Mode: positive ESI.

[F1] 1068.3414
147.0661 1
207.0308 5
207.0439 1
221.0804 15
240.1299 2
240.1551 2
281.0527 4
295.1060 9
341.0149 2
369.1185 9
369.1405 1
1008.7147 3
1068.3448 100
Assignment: Likely siloxane background ion. Confidence 0.95. Observed at 10.2 min.

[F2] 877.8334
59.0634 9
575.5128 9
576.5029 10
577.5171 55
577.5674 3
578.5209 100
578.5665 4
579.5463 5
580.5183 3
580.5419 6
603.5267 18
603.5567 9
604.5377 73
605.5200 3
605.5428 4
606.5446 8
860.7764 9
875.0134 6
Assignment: Ion formula probably C56H110NO5+. The selected precursor is its M+1 isotope peak. Observed at 11.0 min.

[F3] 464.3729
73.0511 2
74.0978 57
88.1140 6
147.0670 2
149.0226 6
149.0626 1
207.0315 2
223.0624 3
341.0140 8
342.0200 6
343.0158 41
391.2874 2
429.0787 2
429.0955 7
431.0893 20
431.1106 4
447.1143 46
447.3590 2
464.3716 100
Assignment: Ion formula probably C28H50NO4+. A better scan would help confirm this. Observed at 14.8 min.

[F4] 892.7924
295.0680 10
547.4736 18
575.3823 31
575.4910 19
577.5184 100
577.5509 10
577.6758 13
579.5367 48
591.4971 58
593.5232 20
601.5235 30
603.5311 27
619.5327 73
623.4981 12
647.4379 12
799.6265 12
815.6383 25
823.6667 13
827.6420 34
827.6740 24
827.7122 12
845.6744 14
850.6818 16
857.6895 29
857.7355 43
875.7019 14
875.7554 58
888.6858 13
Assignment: Ion formula probably C55H106NO7+. Observed at 10.0 min.

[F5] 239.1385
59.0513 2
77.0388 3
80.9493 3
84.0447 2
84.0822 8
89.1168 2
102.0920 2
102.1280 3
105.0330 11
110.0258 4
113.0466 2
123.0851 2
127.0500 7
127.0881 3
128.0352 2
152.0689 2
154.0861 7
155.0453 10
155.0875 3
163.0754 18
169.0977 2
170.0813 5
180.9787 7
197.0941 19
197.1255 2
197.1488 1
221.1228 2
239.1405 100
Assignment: Ion formula probably C12H19N2O3+. This spectrum alone may not be enough to confirm it. Confidence 0.65. Observed at 13.7 min.
Chance of each structure for C12H15NO3 [M+NH4]+: 0.10 Carbofuran, CNC(=O)Oc1cccc2c1OC(C)(C)C2; 0.90 none of these

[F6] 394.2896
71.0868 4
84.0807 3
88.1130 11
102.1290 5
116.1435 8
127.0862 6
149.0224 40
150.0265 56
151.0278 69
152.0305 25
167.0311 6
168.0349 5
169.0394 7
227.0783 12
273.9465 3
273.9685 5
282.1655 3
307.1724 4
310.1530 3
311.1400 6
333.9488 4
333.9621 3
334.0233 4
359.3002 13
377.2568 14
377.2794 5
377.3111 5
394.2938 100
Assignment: Low-mass fragments fit 116.1435 C7H18N+, 88.1130 C5H14N+. Observed at 12.6 min.

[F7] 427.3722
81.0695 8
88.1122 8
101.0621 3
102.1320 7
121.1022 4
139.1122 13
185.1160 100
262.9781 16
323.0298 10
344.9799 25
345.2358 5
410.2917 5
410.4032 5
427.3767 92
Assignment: Low-mass fragments fit 139.1122 C9H15O+, 88.1122 C5H14N+, 81.0695 C6H9+. Observed at 15.7 min.

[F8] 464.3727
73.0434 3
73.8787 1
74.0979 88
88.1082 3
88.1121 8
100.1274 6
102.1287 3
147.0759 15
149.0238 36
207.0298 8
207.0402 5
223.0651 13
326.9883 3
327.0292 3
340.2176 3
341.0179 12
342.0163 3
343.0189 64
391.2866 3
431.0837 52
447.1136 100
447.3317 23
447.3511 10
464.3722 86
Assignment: Ion formula probably C28H50NO4+. A better scan would help confirm this. Observed at 11.5 min.

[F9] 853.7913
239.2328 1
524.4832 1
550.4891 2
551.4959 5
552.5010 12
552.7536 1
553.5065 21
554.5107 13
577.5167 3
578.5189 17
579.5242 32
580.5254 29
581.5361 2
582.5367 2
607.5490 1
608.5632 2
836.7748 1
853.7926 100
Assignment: Ion formula probably C52H105N2O6+. Another ion of the same compound would help confirm this. Confidence 0.73. Observed at 10.6 min.

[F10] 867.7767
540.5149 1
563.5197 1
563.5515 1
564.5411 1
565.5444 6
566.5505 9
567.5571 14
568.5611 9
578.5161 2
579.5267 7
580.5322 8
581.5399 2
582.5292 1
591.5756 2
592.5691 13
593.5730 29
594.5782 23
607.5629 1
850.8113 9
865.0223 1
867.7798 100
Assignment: Ion formula C55H104NaO5+; adduct and structure open. Another ion of the same compound would help confirm this. Observed at 11.2 min.

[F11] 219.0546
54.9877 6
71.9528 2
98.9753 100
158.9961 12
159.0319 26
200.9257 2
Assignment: Likely metal adduct ion. Confidence 0.60. Observed at 11.5 min.

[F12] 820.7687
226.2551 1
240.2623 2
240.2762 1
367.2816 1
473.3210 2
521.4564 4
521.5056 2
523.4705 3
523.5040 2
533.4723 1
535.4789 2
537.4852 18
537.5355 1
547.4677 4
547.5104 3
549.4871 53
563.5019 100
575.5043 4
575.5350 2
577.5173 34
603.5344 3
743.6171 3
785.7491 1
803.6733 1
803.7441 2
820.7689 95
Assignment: Ion formula probably C52H102NO5+. Observed at 10.7 min.

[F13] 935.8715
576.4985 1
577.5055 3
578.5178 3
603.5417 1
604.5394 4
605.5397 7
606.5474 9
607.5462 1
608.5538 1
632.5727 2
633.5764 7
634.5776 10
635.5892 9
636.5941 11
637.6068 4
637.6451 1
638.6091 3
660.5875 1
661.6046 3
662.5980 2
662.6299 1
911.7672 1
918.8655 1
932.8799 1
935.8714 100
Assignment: Ion formula probably C58H115N2O6+. Another ion of the same compound would help confirm this. Confidence 0.87. Observed at 11.1 min.

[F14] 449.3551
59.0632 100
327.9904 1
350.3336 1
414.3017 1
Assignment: Ion formula probably C26H50NaO4+. Another ion of the same compound would help confirm this. Observed at 17.5 min.

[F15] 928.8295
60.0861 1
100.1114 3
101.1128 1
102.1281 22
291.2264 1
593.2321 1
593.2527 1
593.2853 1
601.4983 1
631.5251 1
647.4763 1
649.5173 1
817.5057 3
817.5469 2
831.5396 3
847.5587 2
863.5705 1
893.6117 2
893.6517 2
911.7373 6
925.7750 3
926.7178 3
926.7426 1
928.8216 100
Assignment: Low-mass fragments fit 102.1281 C6H16N+, 100.1114 C6H14N+. Observed at 10.0 min.

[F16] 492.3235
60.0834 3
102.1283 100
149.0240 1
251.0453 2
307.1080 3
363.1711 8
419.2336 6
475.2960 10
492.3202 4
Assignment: Precursor loses NH3 to 475.2960. Low-mass fragments fit 102.1283 C6H16N+. Ranked ion formulas (unconfirmed): C28H47NO4P+ (score 0.69, explains 93%); C30H42N3O3+ (score 0.11, explains 93%). Observed at 14.2 min.

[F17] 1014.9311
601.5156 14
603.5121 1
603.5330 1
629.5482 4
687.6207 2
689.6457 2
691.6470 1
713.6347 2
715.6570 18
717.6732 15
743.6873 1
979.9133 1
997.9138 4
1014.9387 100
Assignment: Ion formula probably C65H124NO6+. Observed at 11.7 min.

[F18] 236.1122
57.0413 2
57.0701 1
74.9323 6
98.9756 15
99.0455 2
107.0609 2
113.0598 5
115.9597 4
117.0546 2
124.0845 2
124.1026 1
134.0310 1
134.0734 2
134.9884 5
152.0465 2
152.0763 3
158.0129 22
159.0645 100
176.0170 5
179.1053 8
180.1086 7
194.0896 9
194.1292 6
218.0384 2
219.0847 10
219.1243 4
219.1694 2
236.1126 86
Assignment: [M+NH4]+ of C9H14O6; probably triacetin, CC(=O)OCC(COC(C)=O)OC(C)=O or a near isomer. Confidence 0.78. Observed at 14.4 min.
Chance of each structure for C9H14O6 [M+NH4]+: 0.39 triacetin, CC(=O)OCC(COC(C)=O)OC(C)=O; 0.61 none of these

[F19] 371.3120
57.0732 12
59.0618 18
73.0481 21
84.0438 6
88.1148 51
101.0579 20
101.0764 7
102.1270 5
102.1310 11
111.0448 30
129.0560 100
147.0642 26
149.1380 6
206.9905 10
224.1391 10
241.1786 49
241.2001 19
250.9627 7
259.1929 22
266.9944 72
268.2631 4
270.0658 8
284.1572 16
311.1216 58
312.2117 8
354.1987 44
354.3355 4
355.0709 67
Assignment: Low-mass fragments fit 111.0448 C6H7O2+, 84.0438 C4H6NO+. Observed at 11.7 min.

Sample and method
Source given for the study: Homo sapiens
Study design: Obese subfertile women underwent a very low energy diet with liquid meal replacement or standard dietary counseling and education. Plasma was profiled before and after the intervention to assess metabolic effects of weight reduction.
Project: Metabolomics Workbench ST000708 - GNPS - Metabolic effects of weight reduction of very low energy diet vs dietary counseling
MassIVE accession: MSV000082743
